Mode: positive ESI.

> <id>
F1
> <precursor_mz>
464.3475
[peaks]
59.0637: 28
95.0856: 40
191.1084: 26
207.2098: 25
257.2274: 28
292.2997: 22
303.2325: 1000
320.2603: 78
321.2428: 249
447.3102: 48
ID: Candidate ion formulas, none certain: C26H46N3O4+, score 0.44. Eluted at 140 s.

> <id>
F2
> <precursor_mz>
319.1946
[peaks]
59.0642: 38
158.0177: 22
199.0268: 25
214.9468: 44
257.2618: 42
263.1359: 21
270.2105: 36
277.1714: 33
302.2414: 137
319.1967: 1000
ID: Unknown. Eluted at 117 s.

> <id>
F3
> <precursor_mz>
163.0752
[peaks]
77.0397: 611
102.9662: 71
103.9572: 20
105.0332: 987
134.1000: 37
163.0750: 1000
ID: Best ion formula, uncertain: C10H11O2+. A better scan would help confirm this. Eluted at 58 s.
Peaks: m/z 163.0750 C10H11O2+ precursor; m/z 105.0332 C7H5O+ (loss of C3H6O)
Chance of each structure for C10H10O2 [M+H]+: Benzoylacetone, CC(=O)CC(=O)c1ccccc1 22%; other 78%

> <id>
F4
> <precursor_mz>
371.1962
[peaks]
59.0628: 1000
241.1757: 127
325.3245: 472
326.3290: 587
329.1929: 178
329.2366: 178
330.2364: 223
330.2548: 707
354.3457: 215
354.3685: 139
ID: Not annotated. Eluted at 188 s.

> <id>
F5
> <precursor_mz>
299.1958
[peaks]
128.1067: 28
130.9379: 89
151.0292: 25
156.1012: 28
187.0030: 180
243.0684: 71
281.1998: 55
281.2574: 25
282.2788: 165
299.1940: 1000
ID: Unknown. Eluted at 99 s.

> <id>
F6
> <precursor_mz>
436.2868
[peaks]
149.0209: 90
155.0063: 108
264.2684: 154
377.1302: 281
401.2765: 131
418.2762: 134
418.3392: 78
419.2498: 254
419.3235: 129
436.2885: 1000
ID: Mass differences fit H2O to 418.2762. Eluted at 92 s.

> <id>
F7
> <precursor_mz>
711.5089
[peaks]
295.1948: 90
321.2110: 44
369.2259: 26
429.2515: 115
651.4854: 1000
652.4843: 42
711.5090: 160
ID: Mass differences fit C2H4O2 to 651.4854. Candidate ion formulas, none certain: C39H72N2O7P+, score 0.09. Eluted at 154 s.

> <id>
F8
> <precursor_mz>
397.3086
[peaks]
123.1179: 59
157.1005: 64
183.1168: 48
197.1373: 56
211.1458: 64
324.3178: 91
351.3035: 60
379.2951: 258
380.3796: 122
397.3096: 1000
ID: Mass differences fit CH2O2 to 351.3035. Fragments with one fitting formula: 157.1005 C12H13+. Eluted at 118 s.

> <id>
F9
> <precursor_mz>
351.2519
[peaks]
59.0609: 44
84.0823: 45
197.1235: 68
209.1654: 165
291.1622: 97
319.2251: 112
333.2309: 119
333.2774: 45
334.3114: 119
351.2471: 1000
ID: Mass differences fit CH4O to 319.2251. Fragments with one fitting formula: 59.0609 C2H7N2+. Eluted at 82 s.

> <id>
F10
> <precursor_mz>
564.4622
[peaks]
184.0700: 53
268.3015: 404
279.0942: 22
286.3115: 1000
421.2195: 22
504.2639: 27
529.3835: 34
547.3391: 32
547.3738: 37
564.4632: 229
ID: Candidate ion formulas, none certain: C34H62NO5+, score 0.61. Under C34H62NO5+: peaks explained: 286.3115 C18H40NO+, 268.3015 C18H38N+. Eluted at 116 s.

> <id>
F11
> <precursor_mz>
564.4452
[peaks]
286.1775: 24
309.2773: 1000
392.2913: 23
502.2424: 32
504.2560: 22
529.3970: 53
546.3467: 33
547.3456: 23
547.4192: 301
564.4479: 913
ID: Best ion formula, uncertain: C30H62NO8+. Eluted at 179 s.
Peaks: m/z 564.4479 C30H62NO8+ precursor; m/z 547.4192 C30H59O8+ (loss of NH3); m/z 309.2773 C20H37O2+

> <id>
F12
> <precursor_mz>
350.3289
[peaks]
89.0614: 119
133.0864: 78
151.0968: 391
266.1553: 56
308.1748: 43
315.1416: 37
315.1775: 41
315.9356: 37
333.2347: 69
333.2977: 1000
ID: Best ion formula, uncertain: C19H44NO4+. A better scan would help confirm this. Eluted at 142 s.

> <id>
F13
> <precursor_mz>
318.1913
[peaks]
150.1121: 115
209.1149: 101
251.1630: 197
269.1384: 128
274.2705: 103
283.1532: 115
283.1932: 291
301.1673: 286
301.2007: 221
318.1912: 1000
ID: Best ion formula, uncertain: C15H28NO6+. This spectrum alone may not be enough to confirm it. Eluted at 29 s.

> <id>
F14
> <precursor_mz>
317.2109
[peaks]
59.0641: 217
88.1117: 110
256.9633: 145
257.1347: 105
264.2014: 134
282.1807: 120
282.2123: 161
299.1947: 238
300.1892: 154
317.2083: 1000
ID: Best ion formula, uncertain: C20H29O3+. Eluted at 29 s.

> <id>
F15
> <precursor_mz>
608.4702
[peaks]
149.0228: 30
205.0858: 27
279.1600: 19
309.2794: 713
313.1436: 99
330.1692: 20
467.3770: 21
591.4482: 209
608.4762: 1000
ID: Best ion formula, uncertain: C32H66NO9+. A better scan would help confirm this. Eluted at 174 s.
Peaks: m/z 608.4762 C32H66NO9+ precursor; m/z 591.4482 C32H63O9+ (loss of NH3); m/z 309.2794 C20H37O2+; m/z 149.0228 C8H5O3+
Chance of each structure for C32H62O9 [M+NH4]+: CCCCCCCCC=CCCCCCCCC(=O)OCCOCCOCCOCCOCCOCCOCCO (in silico) 10%; other 90%

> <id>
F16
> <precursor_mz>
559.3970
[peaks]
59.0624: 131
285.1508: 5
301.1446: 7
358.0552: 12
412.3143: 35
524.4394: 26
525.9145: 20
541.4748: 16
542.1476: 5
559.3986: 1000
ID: Composition C29H55N2O8+; not identified further. Another ion of the same compound would help confirm this. Eluted at 182 s.

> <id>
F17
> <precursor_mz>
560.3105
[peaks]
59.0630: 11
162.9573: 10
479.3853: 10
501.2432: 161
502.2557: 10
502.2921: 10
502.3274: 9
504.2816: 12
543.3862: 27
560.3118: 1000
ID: Best ion formula, uncertain: C26H52KNO7P+. Another ion of the same compound would help confirm this. Eluted at 101 s.

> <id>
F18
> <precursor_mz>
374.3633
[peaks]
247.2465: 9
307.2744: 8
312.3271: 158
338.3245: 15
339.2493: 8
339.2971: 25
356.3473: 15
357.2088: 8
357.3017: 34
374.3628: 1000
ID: Candidate ion formulas, none certain: C22H48NO3+, score 0.10. Eluted at 148 s.

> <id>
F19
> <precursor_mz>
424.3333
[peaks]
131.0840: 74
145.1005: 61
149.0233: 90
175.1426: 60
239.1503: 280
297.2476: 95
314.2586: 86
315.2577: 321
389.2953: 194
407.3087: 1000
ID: Mass differences fit H2O + NH3 to 389.2953. Fragments with one fitting formula: 145.1005 C11H13+. Eluted at 140 s.

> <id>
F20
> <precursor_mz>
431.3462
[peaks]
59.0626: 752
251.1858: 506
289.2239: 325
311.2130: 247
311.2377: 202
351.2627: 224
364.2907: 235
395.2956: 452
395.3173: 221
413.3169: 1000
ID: Unknown. Eluted at 87 s.

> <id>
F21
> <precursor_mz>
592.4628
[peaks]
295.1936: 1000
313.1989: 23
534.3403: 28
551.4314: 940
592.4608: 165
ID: Candidate ion formulas, none certain: C32H66NO6S+, score 0.25. Eluted at 136 s.

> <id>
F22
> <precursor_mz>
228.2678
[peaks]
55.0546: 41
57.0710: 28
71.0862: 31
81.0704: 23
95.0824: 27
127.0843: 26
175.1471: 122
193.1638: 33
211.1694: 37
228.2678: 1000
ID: Best ion formula, uncertain: C15H34N+. This spectrum alone may not be enough to confirm it. Eluted at 81 s.

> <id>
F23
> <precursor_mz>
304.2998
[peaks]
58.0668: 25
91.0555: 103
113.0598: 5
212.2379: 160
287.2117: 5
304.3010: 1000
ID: Composition C21H38N+; not identified further. Likely class: Benzene and substituted derivatives. A better scan would help confirm this. Eluted at 56 s.
Peaks: m/z 304.3010 C21H38N+ precursor; m/z 212.2379 C14H30N+ (loss of C7H8)

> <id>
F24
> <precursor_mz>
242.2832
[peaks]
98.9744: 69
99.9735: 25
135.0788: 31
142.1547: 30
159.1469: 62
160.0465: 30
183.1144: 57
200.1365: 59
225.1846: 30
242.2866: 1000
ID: Unknown. Eluted at 112 s.

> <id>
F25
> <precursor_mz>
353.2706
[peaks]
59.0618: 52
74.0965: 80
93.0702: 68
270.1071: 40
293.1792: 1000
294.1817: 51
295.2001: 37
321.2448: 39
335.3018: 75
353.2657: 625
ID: Fragments with one fitting formula: 93.0702 C7H9+, 74.0965 C4H12N+. Eluted at 94 s.

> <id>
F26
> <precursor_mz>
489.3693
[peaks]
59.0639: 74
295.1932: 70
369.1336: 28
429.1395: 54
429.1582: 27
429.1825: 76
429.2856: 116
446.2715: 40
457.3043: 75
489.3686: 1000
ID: Best ion formula, uncertain: C29H49N2O4+. Eluted at 133 s.

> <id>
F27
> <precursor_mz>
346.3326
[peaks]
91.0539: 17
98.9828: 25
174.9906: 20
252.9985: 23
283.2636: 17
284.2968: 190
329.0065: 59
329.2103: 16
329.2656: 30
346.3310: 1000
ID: Best ion formula, uncertain: C20H44NO3+. Eluted at 94 s.

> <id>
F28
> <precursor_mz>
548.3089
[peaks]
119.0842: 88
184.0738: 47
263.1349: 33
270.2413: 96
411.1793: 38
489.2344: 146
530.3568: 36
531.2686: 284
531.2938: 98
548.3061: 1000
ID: Mass differences fit C3H9N to 489.2344. Eluted at 121 s.

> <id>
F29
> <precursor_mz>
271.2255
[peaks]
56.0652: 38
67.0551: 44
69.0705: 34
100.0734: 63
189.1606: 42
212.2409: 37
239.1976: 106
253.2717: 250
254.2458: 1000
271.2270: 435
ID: Best ion formula, uncertain: C16H31O3+. A better scan would help confirm this. Much of the strong signal is not assigned to this ion. Eluted at 109 s.

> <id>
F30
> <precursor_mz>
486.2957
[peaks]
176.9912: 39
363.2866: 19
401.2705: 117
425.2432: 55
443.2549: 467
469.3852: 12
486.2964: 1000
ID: Likely the lipid LPE O-18:2 (C23H46NO6P, [M+Na]+). Eluted at 131 s.
Peaks: m/z 486.2964 C23H46NNaO6P+ precursor; m/z 443.2549 C21H41NaO6P+ (loss of C2H5N); m/z 425.2432 C21H39NaO5P+ (loss of C2H7NO)

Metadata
Organism or sample type: Mus musculus
Treatment: palmitate + oleate
Genotype: wild type
Material: macrophages
Method: QTOF positive mode
Title: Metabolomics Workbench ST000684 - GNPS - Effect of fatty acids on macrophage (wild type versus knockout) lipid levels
